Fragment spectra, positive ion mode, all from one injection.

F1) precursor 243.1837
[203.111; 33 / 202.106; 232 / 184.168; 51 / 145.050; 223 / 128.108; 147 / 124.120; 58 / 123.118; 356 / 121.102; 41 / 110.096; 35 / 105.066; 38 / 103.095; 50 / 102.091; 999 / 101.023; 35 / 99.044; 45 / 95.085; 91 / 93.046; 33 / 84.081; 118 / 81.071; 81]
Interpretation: Low-mass fragments fit 123.118 C9H15+, 84.081 C5H10N+, 81.071 C6H9+. No formula scored well. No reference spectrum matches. Retention 0.3 min.

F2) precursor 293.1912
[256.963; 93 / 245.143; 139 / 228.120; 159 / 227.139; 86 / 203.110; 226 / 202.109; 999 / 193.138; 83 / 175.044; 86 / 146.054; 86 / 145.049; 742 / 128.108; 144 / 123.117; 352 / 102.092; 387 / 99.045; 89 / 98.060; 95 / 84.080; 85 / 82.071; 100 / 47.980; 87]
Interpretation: Low-mass fragments fit 84.080 C5H10N+. No formula scored well. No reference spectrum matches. Retention 0.3 min.

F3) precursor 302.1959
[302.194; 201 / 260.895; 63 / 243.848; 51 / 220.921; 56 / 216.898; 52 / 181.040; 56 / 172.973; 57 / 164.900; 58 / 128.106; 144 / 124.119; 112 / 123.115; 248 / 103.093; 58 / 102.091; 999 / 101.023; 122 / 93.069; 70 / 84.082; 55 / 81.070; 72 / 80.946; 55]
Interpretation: Ion C15H28NO5+, likely [M+H]+ of C15H27NO5; structure open. Estimated probability 0.72. Retention 0.9 min.
Assigned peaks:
- 302.194 = C15H28NO5+ (precursor)
- 128.106 = C7H14NO+
- 102.091 = C5H12NO+
- 101.023 = C4H5O3+
- 93.069 = C7H9+
- 84.082 = C5H10N+
- 81.070 = C6H9+
Ranked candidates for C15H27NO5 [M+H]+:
- 14% CCON1C(C)(C)CC(OC(=O)CCC(=O)O)CC1(C)C
- 8% CC1(C)CC(OC(=O)CCC(=O)O)CC(C)(C)N1CCO
- 78% not listed

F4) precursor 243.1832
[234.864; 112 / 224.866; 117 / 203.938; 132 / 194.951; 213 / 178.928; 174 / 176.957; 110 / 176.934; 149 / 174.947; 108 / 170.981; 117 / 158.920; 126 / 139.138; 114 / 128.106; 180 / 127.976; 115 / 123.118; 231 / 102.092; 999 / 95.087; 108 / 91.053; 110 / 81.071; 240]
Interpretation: Low-mass fragments fit 123.118 C9H15+, 95.087 C7H11+, 81.071 C6H9+. No formula scored well. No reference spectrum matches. Retention 2.0 min.

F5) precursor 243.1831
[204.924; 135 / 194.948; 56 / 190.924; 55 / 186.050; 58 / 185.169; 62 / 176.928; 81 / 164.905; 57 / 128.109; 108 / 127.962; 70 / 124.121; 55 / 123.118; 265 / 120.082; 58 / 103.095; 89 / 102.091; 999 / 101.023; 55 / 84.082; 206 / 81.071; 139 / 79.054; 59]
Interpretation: Low-mass fragments fit 128.109 C7H14NO+, 123.118 C9H15+, 84.082 C5H10N+, 81.071 C6H9+. Often a marker: 84.082 (lysine or pipecolate immonium); isomers are possible. No formula scored well. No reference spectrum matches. Retention 2.1 min.

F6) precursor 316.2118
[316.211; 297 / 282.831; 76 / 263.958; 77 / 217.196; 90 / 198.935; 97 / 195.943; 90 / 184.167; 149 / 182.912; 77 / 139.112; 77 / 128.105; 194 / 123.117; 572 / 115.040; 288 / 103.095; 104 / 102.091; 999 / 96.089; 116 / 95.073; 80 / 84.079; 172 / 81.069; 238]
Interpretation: Ion C16H30NO5+, likely [M+H]+ of C16H29NO5; structure open. This scan alone may not settle the call. Estimated probability 0.83. Retention 2.4 min.
Assigned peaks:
- 316.211 = C16H30NO5+ (precursor)
- 139.112 = C9H15O+
- 128.105 = C7H14NO+
- 123.117 = C9H15+
- 115.040 = C5H7O3+
- 102.091 = C5H12NO+
- 81.069 = C6H9+
Ranked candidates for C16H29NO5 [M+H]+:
- 9% COC(=O)CCC(=O)OCCN1C(C)(C)CC(O)CC1(C)C
- 3% CC1(C)CC(OC(=O)CCCC(=O)O)CC(C)(C)N1CCO (in silico)
- 88% not listed

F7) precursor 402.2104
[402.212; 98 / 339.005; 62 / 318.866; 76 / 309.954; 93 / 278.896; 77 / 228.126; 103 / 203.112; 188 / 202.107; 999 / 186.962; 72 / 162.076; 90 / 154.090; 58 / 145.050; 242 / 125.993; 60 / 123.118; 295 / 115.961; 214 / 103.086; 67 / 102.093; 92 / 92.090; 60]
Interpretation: Low-mass fragments fit 123.118 C9H15+, 103.086 C4H11N2O+. No formula scored well. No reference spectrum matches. Retention 2.5 min.

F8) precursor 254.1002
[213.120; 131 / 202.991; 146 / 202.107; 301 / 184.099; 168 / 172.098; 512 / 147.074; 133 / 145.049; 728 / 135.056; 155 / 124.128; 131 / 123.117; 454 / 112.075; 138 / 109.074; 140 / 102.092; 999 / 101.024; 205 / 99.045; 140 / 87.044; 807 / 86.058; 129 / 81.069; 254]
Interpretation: Low-mass fragments fit 87.044 C4H7O2+. Tentative formulas, best first: C12H16NO5+, score 0.35. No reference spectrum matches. Retention 2.9 min.

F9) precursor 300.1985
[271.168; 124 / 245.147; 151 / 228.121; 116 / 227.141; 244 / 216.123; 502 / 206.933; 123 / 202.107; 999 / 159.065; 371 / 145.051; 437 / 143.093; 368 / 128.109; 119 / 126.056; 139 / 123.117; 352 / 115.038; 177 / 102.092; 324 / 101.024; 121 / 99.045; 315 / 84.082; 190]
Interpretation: Low-mass fragments fit 84.082 C5H10N+. Often a marker: 84.082 (lysine or pipecolate immonium); isomers are possible. No formula scored well. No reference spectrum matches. Retention 2.9 min.

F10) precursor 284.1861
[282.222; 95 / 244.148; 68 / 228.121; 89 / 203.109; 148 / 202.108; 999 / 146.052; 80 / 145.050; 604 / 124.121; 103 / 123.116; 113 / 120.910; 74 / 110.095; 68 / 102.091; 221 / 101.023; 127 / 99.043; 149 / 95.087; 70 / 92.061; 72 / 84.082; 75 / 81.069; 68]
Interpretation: Low-mass fragments fit 95.087 C7H11+, 84.082 C5H10N+. No formula scored well. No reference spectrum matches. Retention 2.9 min.

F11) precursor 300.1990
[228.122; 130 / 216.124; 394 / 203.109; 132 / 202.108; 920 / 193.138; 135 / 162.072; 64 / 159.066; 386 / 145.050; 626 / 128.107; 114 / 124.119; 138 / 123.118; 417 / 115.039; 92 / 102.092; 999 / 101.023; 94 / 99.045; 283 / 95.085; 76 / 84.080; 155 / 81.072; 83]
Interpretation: Reads as magnesium adduct ion (MgC12H31NO4Na+). Estimated probability 0.56. Retention 3.0 min.

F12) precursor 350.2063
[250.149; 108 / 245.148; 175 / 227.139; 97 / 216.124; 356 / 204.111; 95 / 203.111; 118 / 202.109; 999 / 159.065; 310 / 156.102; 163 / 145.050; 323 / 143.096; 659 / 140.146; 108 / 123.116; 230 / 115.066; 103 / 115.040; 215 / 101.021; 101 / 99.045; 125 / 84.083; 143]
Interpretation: Low-mass fragments fit 84.083 C5H10N+. Tentative formulas, best first: C18H28N3O4+, score 0.24. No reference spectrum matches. Retention 3.2 min.

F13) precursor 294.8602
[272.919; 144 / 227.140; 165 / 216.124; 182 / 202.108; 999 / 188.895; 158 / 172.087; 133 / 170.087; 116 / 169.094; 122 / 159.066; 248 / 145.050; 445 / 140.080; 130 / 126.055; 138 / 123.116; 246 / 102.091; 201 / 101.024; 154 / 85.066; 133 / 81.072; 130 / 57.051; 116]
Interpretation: Low-mass fragments fit 85.066 C5H9O+. No formula scored well. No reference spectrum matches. Retention 3.2 min.

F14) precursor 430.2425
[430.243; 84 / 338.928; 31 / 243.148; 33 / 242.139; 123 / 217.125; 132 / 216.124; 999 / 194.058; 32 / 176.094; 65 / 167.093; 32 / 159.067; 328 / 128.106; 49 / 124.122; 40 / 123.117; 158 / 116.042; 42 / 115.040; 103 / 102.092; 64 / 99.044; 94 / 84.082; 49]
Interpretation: Likely COC(=O)CCC(=O)OCCN1C(C)(C)CC(OC(=O)CCC(=O)OC)CC1(C)C (C21H35NO8, [M+H]+). Estimated probability 0.76. Retention 3.4 min.
Assigned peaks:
- 430.243 = C21H36NO8+ (precursor)
- 242.139 = C12H20NO4+
- 216.124 = C10H18NO4+
- 159.067 = C7H11O4+ from *CCOC(=O)CCC(=O)OC
- 128.106 = C7H14NO+
- 123.117 = C9H15+
- 115.040 = C5H7O3+ from *C(=O)CCC(=O)OC
- 102.092 = C5H12NO+
- 99.044 = C5H7O2+
- 84.082 = C5H10N+ tetrahydropyridinium (piperidine type)
Ranked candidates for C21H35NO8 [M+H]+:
- 76% COC(=O)CCC(=O)OCCN1C(C)(C)CC(OC(=O)CCC(=O)OC)CC1(C)C
- 24% not listed

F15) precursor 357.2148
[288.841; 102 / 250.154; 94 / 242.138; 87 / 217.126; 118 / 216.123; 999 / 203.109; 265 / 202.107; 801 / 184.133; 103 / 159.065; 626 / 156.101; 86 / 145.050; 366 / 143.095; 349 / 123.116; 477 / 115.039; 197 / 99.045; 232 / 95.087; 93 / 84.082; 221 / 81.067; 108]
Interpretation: Reads as magnesium adduct ion (MgC17H34N2O2Cl+). Estimated probability 0.51. Retention 3.5 min.

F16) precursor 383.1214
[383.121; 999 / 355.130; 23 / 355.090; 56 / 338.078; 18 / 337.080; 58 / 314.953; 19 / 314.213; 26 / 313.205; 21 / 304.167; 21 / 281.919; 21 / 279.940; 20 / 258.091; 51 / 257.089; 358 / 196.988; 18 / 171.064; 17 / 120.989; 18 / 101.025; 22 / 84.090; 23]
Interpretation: Best ion formula, uncertain: C18H20N2NaO6+. Another ion of the same compound would help confirm this. Estimated probability 0.66. Retention 4.4 min.
Assigned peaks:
- 383.121 = C18H20N2NaO6+ (precursor)
- 355.130 = C17H20N2NaO5+ (CO lost)
- 355.090 = C16H16N2NaO6+ (C2H4 lost)
- 337.080 = C16H14N2NaO5+ (C2H6O lost)

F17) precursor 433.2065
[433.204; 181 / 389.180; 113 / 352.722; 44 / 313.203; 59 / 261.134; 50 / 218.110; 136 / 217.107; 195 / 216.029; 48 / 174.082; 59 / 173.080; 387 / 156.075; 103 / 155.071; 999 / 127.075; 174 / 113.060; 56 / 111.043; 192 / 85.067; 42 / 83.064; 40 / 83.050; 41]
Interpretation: Tentatively 1,4,7,14,17,20-hexaoxacyclohexacosane-8,13,21,26-tetrone, O=C1CCCCC(=O)OCCOCCOC(=O)CCCCC(=O)OCCOCCO1 or a related isomer (C20H32O10, [M+H]+). Class: Carboxylic acids and derivatives. Estimated probability 0.52. Retention 4.7 min.
Assigned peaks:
- 433.204 = C20H33O10+ (precursor)
- 389.180 = C18H29O9+ (C2H4O lost)
- 313.203 = C17H29O5+
- 261.134 = C12H21O6+
- 217.107 = C10H17O5+
- 173.080 = C8H13O4+
- 155.071 = C8H11O3+
- 127.075 = C7H11O2+
- 113.060 = C6H9O2+
- 111.043 = C6H7O2+
- 85.067 = C5H9O+
- 83.050 = C5H7O+
Ranked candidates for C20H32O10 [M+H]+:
- 37% 1,4,7,14,17,20-hexaoxacyclohexacosane-8,13,21,26-tetrone, O=C1CCCCC(=O)OCCOCCOC(=O)CCCCC(=O)OCCOCCO1
- 63% not listed

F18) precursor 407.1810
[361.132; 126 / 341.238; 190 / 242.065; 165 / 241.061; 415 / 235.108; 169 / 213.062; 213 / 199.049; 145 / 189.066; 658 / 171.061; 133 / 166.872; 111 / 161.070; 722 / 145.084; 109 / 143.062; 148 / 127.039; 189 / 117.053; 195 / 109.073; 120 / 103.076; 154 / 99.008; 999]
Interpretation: Low-mass fragments fit 117.053 C5H9O3+. Tentative formulas, best first: C20H27N2O7+, score 0.31. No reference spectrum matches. Retention 4.7 min.

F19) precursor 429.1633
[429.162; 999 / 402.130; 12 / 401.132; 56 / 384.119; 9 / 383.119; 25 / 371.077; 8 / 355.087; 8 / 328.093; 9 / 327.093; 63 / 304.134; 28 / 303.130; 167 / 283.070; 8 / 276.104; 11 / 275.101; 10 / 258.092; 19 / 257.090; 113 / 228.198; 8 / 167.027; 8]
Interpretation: Mass differences fit C2H4 to 401.132, C2H6O to 383.119. No formula scored well. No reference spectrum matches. Retention 4.7 min.

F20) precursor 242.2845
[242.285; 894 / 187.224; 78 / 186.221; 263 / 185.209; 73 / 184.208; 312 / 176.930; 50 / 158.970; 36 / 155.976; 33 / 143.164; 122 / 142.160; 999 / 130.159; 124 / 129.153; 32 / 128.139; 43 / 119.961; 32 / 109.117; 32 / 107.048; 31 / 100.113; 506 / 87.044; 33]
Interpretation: [M]+ of C16H36N; best candidate, uncertain: Tetrabutylammonium, CCCC[N+](CCCC)(CCCC)CCCC. Class: Organonitrogen compounds. Estimated probability 0.53. Retention 4.8 min.
Assigned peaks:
- 242.285 = C16H36N+ (precursor)
- 186.221 = C12H28N+ (C4H8 lost)
- 184.208 = C12H26N+ (C4H10 lost)
- 142.160 = C9H20N+
- 130.159 = C8H20N+
- 100.113 = C6H14N+
Ranked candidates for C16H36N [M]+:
- 53% Tetrabutylammonium, CCCC[N+](CCCC)(CCCC)CCCC
- 47% not listed

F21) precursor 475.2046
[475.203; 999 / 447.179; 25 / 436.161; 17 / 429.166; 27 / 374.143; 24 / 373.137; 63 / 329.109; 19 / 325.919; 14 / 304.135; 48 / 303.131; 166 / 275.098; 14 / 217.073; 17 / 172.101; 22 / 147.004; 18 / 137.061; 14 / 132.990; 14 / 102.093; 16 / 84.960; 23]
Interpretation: Mass differences fit C2H6O to 429.166. Low-mass fragments fit 102.093 C5H12NO+. Tentative formulas, best first: C22H32N2NaO8+, score 0.10. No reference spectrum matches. Retention 5.1 min.

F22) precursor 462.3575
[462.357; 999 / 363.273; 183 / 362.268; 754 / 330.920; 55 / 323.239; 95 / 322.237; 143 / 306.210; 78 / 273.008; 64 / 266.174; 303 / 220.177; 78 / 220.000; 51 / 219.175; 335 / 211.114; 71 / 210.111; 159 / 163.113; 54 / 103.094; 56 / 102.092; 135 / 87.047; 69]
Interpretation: Best ion formula, uncertain: C28H48NO4+. Estimated probability 0.68. Retention 5.4 min.
Assigned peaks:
- 462.357 = C28H48NO4+ (precursor)
- 362.268 = C22H36NO3+
- 322.237 = C19H32NO3+
- 306.210 = C18H28NO3+
- 266.174 = C15H24NO3+
- 219.175 = C15H23O+
- 210.111 = C11H16NO3+
- 163.113 = C11H15O+
- 102.092 = C5H12NO+
Ranked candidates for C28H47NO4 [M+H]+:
- 19% CCCCc1cc(CCC(=O)OCCN2C(C)(C)CC(O)CC2(C)C)cc(CCCC)c1O
- 81% not listed

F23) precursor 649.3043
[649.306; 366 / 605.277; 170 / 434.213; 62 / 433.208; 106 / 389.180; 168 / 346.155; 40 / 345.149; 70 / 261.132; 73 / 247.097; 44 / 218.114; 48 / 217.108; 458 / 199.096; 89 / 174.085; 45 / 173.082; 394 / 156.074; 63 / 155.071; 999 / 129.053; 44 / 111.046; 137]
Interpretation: Best ion formula, uncertain: C30H49O15+. Estimated probability 0.66. Retention 5.5 min.
Assigned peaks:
- 649.306 = C30H49O15+ (precursor)
- 605.277 = C28H45O14+ (C2H4O lost)
- 433.208 = C20H33O10+
- 389.180 = C18H29O9+
- 345.149 = C23H21O3+
- 261.132 = C12H21O6+
- 247.097 = C14H15O4+
- 217.108 = C10H17O5+
- 199.096 = C10H15O4+
- 173.082 = C8H13O4+
- 155.071 = C8H11O3+
- 129.053 = C6H9O3+
- 111.046 = C6H7O2+
Ranked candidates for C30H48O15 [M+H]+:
- 22% O=C1CCCCC(=O)OCCOCCOC(=O)CCCCC(=O)OCCOCCOC(=O)CCCCC(=O)OCCOCCO1 (in silico)
- 78% not listed

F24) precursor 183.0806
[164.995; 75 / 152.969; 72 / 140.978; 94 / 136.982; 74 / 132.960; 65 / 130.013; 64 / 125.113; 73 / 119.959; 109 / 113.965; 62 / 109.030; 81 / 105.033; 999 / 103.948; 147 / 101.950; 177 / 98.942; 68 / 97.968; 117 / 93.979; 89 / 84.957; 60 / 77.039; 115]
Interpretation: [M+H]+ of C13H10O; best candidate, uncertain: Benzophenone, O=C(c1ccccc1)c1ccccc1. Class: Benzene and substituted derivatives. Estimated probability 0.58. Retention 5.7 min.
Assigned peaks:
- 105.033 = C7H5O+ (C6H6 lost)
- 77.039 = C6H5+
Ranked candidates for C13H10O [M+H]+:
- 58% Benzophenone, O=C(c1ccccc1)c1ccccc1
- 42% not listed

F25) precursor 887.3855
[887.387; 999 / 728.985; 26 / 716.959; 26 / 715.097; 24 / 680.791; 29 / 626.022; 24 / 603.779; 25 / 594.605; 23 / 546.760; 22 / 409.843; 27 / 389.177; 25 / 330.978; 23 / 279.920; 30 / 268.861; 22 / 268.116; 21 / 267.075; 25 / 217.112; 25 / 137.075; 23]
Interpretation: Best ion formula, uncertain: C40H64NaO20+. Another ion of the same compound would help confirm this. Retention 6.0 min.

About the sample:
Acquired on: maXis
Study design: Background analysis of catchall buccal swabs, run without human sample material, to characterise chemical background from the swab itself. Swab extracts and zero-volume injections were analysed by positive-mode LC-MS/MS.
Method: C18 reversed phase, positive mode, LC-MS/MS, maXis Impact
Run type: blank
Study: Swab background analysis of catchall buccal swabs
Tags: Swab background
Accession: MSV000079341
